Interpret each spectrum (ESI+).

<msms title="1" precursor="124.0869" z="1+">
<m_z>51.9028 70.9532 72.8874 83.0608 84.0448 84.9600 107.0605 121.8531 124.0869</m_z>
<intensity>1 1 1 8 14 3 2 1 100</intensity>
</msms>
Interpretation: Peaks explained: 107.0605 C6H7N2+, 83.0608 C4H7N2+. Ion formula probably C6H10N3+. tR 5.5 min.

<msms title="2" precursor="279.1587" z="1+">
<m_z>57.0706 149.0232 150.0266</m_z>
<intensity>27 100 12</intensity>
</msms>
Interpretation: Tentatively Dibutyl phthalate, CCCCOC(=O)c1ccccc1C(=O)OCCCC or a related isomer (C16H22O4, [M+H]+). Likely class: Benzene and substituted derivatives. tR 5.8 min.
Ranked candidates for C16H22O4 [M+H]+: Dibutyl phthalate, CCCCOC(=O)c1ccccc1C(=O)OCCCC 55%; Diisobutyl phthalate, CC(C)COC(=O)c1ccccc1C(=O)OCC(C)C 11%; other 34%

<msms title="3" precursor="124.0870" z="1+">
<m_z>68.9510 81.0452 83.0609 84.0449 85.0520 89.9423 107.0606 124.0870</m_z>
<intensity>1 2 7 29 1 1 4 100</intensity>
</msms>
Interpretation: Fragments: 107.0606 C6H7N2+, 83.0609 C4H7N2+, 81.0452 C4H5N2+. Ion formula C6H10N3+; adduct and structure open. tR 7.6 min.

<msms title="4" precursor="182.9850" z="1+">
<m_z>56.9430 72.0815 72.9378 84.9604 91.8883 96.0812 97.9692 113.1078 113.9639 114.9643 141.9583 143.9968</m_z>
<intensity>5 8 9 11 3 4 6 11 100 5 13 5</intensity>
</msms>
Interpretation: Reads as inorganic or metal-containing ion. tR 4.7 min.

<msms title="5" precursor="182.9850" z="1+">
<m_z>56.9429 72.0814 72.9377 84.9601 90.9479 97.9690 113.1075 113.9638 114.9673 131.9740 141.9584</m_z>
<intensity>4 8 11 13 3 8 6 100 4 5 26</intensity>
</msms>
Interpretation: Reads as inorganic or metal-containing ion. tR 3.5 min.

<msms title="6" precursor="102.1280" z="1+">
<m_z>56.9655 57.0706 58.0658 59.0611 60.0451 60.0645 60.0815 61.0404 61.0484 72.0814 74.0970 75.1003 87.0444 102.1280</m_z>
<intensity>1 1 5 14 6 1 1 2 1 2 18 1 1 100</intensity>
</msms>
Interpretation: Main product ions: 74.0970 C4H12N+, 58.0658 C3H8N+. Likely Triethylamine, CCN(CC)CC (C6H15N, [M+H]+). Likely class: Organonitrogen compounds. tR 5.7 min.
Ranked candidates for C6H15N [M+H]+: Triethylamine, CCN(CC)CC 80%; other 20%

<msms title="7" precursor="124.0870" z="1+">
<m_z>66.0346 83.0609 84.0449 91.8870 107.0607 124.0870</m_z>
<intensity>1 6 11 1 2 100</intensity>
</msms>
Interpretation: Assigned ions: 107.0607 C6H7N2+, 83.0609 C4H7N2+, 66.0346 C4H4N+. Ion formula C6H10N3+; adduct and structure open. tR 7.2 min.

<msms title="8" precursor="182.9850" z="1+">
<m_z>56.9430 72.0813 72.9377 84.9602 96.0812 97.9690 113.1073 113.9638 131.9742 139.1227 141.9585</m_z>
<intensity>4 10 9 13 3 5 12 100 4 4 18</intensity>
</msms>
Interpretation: Reads as inorganic or metal-containing ion. tR 4.0 min.

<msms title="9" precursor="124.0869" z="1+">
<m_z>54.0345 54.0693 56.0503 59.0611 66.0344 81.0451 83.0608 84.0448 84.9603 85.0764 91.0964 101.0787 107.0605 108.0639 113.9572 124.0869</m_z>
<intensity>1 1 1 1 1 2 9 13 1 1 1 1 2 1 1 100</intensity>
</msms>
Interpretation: Peaks explained: 107.0605 C6H7N2+, 85.0764 C4H9N2+, 83.0608 C4H7N2+, 81.0451 C4H5N2+, 66.0344 C4H4N+, 59.0611 C2H7N2+. Ion formula C6H10N3+; adduct and structure open. tR 6.2 min.

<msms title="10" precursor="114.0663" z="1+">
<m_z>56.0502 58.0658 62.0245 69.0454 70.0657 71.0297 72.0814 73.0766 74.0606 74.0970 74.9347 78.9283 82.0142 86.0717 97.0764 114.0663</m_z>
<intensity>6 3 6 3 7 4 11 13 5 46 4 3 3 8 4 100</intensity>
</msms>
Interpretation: Fragments: 86.0717 C3H8N3+, 74.0606 C3H8NO+, 56.0502 C3H6N+. Ion formula probably C4H8N3O+. tR 6.3 min.

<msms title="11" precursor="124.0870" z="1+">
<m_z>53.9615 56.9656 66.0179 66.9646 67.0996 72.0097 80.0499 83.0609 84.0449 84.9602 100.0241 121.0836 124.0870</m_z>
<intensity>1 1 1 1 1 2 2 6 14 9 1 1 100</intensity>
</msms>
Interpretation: Fragment formulas: 83.0609 C4H7N2+, 80.0499 C5H6N+. Ion formula probably C6H10N3+. tR 4.5 min.

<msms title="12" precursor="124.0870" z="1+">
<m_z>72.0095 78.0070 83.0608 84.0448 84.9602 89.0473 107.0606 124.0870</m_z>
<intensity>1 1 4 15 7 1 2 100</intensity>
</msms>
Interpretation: Assigned ions: 107.0606 C6H7N2+, 83.0608 C4H7N2+. Ion formula probably C6H10N3+. tR 5.0 min.

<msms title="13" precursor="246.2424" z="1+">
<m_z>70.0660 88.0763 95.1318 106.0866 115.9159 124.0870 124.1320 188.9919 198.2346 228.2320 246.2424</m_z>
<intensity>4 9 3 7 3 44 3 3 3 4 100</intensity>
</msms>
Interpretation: Ion formula C14H32NO2+; adduct and structure open. A better scan would help confirm this. tR 3.7 min.

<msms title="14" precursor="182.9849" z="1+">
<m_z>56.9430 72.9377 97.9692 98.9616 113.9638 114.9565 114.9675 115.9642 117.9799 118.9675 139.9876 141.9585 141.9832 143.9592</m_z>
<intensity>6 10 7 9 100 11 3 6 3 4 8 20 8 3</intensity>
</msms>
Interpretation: Reads as inorganic or metal-containing ion. tR 6.2 min.

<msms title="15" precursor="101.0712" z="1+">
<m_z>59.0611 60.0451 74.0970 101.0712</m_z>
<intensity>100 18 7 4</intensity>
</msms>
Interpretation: Peaks explained: 60.0451 C2H6NO+, 59.0611 C2H7N2+. Ion C4H9N2O+, likely [M+H]+ of C4H8N2O; structure open. Likely class: Carboxylic acids and derivatives. tR 5.7 min.
Ranked candidates for C4H8N2O [M+H]+: N-(1-aminoethylidene)acetamide, CC(=O)N=C(C)N 20%; N-(methyliminomethyl)acetamide, CN=CNC(C)=O 5%; other 75%

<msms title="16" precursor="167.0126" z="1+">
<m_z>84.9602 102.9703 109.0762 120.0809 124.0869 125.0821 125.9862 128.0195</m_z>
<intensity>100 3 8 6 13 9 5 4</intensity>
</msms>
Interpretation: Probably not a sample metabolite as such: calcium adduct ion, CaC5H7N2O2+. tR 5.9 min.

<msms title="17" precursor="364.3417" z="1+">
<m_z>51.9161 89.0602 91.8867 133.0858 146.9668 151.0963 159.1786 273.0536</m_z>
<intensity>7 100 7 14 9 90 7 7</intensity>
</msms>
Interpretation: Tentatively 2-[2-(2-tetradecoxyethoxy)ethoxy]ethanol, CCCCCCCCCCCCCCOCCOCCOCCO or a related isomer (C20H42O4, [M+NH4]+). Likely class: Organooxygen compounds. tR 6.6 min.
Ranked candidates for C20H42O4 [M+NH4]+: 2-[2-(2-tetradecoxyethoxy)ethoxy]ethanol, CCCCCCCCCCCCCCOCCOCCOCCO 58%; other 42%

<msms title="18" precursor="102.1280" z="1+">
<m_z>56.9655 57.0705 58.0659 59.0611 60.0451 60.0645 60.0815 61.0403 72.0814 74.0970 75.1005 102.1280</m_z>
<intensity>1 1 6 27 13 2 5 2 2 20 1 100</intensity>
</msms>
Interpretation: Fragments: 74.0970 C4H12N+, 60.0815 C3H10N+, 58.0659 C3H8N+. Ion formula C6H16N+; adduct and structure open. tR 6.3 min.

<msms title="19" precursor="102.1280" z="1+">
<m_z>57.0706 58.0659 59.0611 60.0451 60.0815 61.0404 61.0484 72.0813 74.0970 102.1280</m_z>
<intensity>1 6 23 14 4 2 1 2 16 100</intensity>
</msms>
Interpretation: Fragment formulas: 74.0970 C4H12N+, 72.0813 C4H10N+, 60.0815 C3H10N+, 58.0659 C3H8N+, 57.0706 C4H9+. Ion formula C6H16N+; adduct and structure open. tR 6.8 min.

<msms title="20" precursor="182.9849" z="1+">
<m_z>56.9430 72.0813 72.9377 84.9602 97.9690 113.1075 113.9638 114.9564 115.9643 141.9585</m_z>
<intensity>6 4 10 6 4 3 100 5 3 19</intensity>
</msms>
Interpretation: Reads as inorganic or metal-containing ion. tR 5.6 min.

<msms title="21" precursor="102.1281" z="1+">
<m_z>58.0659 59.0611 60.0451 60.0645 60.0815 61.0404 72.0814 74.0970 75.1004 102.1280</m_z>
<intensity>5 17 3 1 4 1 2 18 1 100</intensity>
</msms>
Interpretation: Main product ions: 74.0970 C4H12N+, 72.0814 C4H10N+, 60.0815 C3H10N+, 58.0659 C3H8N+. Likely Triethylamine, CCN(CC)CC (C6H15N, [M+H]+). Likely class: Organonitrogen compounds. tR 7.3 min.
Ranked candidates for C6H15N [M+H]+: Triethylamine, CCN(CC)CC 79%; other 21%

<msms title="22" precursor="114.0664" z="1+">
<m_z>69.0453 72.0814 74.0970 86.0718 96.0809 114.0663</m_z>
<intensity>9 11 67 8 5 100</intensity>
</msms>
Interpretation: Ion formula probably C4H8N3O+. This spectrum alone may not be enough to confirm it. tR 6.8 min.

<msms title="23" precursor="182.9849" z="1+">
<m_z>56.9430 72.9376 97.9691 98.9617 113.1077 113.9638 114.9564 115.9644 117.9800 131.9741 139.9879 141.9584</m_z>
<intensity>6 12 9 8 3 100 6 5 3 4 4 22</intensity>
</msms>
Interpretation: Reads as inorganic or metal-containing ion. tR 5.9 min.

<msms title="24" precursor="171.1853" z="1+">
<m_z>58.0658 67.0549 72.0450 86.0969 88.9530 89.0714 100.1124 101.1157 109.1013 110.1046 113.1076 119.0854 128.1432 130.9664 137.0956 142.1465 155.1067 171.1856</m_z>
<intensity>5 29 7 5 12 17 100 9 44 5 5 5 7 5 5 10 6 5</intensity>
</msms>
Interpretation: Main product ions: 128.1432 C8H18N+, 113.1076 C6H13N2+, 100.1124 C6H14N+, 86.0969 C5H12N+, 67.0549 C5H7+, 58.0658 C3H8N+. Ion C10H23N2+, likely [M+H]+ of C10H22N2; structure open. tR 3.9 min.

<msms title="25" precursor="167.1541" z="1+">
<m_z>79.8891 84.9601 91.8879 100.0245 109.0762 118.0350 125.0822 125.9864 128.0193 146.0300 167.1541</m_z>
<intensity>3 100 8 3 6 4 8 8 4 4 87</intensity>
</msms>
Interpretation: By mass alone: 109.0762 C6H9N2+. tR 5.9 min.

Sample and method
MS platform: Q Exactive
Study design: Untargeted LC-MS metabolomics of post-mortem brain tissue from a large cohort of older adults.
Run type: blank
Dataset: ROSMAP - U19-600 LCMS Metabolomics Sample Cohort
